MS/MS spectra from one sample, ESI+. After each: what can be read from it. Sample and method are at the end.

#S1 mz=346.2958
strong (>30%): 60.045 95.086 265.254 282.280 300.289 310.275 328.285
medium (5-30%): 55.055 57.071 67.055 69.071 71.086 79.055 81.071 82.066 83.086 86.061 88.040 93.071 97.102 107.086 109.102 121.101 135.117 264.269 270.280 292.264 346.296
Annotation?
Tentatively N-[(2S,3S,4R)-1,3,4-trihydroxyoctadecan-2-yl]formamide, CCCCCCCCCCCCCCC(O)C(O)C(CO)NC=O or a related isomer (C19H39NO4, [M+H]+). (p = 0.51). Retention time: 288 s.
Peak formulas, by exact mass: 55.055 C4H7+; 57.071 C4H9+; 60.045 C2H6NO+; 67.055 C5H7+; 69.071 C5H9+; 71.086 C5H11+; 79.055 C6H7+; 81.071 C6H9+; 82.066 C5H8N+; 83.086 C6H11+; 86.061 C4H8NO+; 88.040 C3H6NO2+; 93.071 C7H9+; 95.086 C7H11+; 97.102 C7H13+; 107.086 C8H11+; 109.102 C8H13+; 121.101 C9H13+; 135.117 C10H15+; 264.269 C18H34N+ (loss of CH6O4); 265.254 C18H33O+ (loss of CH7NO3); 270.280 C17H36NO+ (loss of C2H4O3); 282.280 C18H36NO+ (loss of CH2O2 + H2O); 292.264 C19H34NO+ (loss of 3 H2O); 300.289 C18H38NO2+ (loss of CH2O2); 310.275 C19H36NO2+ (loss of 2 H2O); 328.285 C19H38NO3+ (loss of H2O); 346.296 C19H40NO4+ (precursor)
Candidates for C19H39NO4 [M+H]+, with the chance of each: 0.11 N-[(2S,3S,4R)-1,3,4-trihydroxyoctadecan-2-yl]formamide, CCCCCCCCCCCCCCC(O)C(O)C(CO)NC=O; 0.89 other

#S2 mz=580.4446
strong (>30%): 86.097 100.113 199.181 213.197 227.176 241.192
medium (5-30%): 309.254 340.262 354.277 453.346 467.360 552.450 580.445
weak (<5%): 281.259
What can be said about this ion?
Best ion formula, uncertain: C31H58N5O5+. (p = 0.74). Retention time: 288 s.
Peak formulas, by exact mass: 86.097 C5H12N+; 100.113 C6H14N+; 199.181 C11H23N2O+; 213.197 C12H25N2O+; 227.176 C12H23N2O2+; 241.192 C13H25N2O2+; 281.259 C17H33N2O+; 309.254 C18H33N2O2+; 340.262 C18H34N3O3+; 354.277 C19H36N3O3+; 552.450 C30H58N5O4+ (loss of CO); 580.445 C31H58N5O5+ (precursor)
Candidates for C31H57N5O5 [M+H]+, with the chance of each: 0.12 CC(C)CC1NC(=O)C(CC(C)C)N(C)C(=O)C(CC(C)C)NC(=O)C(CC(C)C)N(C)C(=O)C(C(C)C)NC1=O; 0.88 other

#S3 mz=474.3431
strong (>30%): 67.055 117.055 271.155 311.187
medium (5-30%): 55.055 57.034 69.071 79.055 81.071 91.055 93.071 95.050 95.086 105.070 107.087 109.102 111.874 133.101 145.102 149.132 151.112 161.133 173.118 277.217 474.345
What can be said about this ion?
Small ions: 145.102 C11H13+, 109.102 C8H13+, 107.087 C8H11+, 95.086 C7H11+, 93.071 C7H9+, 91.055 C7H7+, 81.071 C6H9+, 79.055 C6H7+, 69.071 C5H9+, 67.055 C5H7+, 57.034 C3H5O+, 55.055 C4H7+. Retention time: 290 s.

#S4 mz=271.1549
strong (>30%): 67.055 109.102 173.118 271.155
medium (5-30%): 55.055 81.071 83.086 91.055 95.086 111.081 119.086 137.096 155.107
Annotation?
C14H23O5+; most likely C14H22O5 as [M+H]+. No structure assigned. (p = 0.78). Retention time: 291 s.
Peak formulas, by exact mass: 55.055 C4H7+; 67.055 C5H7+; 81.071 C6H9+ (loss of C8H14O5); 83.086 C6H11+ (loss of C8H12O5); 91.055 C7H7+ (loss of C7H16O5); 95.086 C7H11+ (loss of C7H12O5); 109.102 C8H13+ (loss of C6H10O5); 111.081 C7H11O+ (loss of C7H12O4); 119.086 C9H11+ (loss of C5H12O5); 137.096 C9H13O+ (loss of C5H10O4); 155.107 C9H15O2+ (loss of C5H8O3); 173.118 C9H17O3+ (loss of C5H6O2); 271.155 C14H23O5+ (precursor)

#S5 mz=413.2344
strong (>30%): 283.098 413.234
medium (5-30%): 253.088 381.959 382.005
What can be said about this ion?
Formula candidates: C25H33O5+ 0.23. Retention time: 295 s.

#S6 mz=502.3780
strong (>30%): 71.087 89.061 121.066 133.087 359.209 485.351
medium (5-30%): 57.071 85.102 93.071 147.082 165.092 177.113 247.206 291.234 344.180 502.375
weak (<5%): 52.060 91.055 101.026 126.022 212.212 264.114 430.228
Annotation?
Tentatively CCCCCCCCCc1ccc(OCCOCCOCCOCCOCCOCCO)cc1 or a related isomer (C27H48O7, [M+NH4]+). (p = 0.51). Retention time: 312 s.
Peak formulas, by exact mass: 57.071 C4H9+; 71.087 C5H11+; 85.102 C6H13+; 91.055 C7H7+; 93.071 C7H9+; 121.066 C8H9O+; 147.082 C10H11O+; 165.092 C10H13O2+; 247.206 C17H27O+; 359.209 C18H31O7+ (loss of C9H21N); 485.351 C27H49O7+ (loss of NH3); 502.375 C27H52NO7+ (precursor)
Candidates for C27H48O7 [M+NH4]+, with the chance of each: 0.21 CCCCCCC(C)(C)c1ccc(OCCOCCOCCOCCOCCOCCO)cc1; 0.14 CCCCCCCCCc1ccc(OCCOCCOCCOCCOCCOCCO)cc1; 0.65 other

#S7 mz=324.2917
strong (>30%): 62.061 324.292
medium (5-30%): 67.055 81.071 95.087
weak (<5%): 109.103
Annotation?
Probably NAE 18:2, C20H37NO2, as [M+H]+. (p = 0.83). Retention time: 312 s.
Peak formulas, by exact mass: 62.061 C2H8NO+; 67.055 C5H7+; 81.071 C6H9+; 95.087 C7H11+; 109.103 C8H13+; 324.292 C20H38NO2+ (precursor)

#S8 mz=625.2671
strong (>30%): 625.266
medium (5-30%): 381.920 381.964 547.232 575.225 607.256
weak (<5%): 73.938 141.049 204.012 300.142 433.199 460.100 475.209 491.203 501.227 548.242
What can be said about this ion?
Best ion formula, uncertain: C35H37N4O7+. (p = 0.55). Retention time: 313 s.
Peak formulas, by exact mass: 475.209 C29H31O6+ (loss of C6H6N4O); 547.232 C33H31N4O4+ (loss of C2H6O3); 607.256 C35H35N4O6+ (loss of H2O); 625.266 C35H37N4O7+ (precursor)

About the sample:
Organism or sample type: Amorphophallus paeoniifolius
Acquired on: Q Exactive
Extract: ethyl acetate (100%)
Material: leaves
Method: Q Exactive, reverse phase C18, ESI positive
Study: sdiv ecometabolomics toydataset
Repository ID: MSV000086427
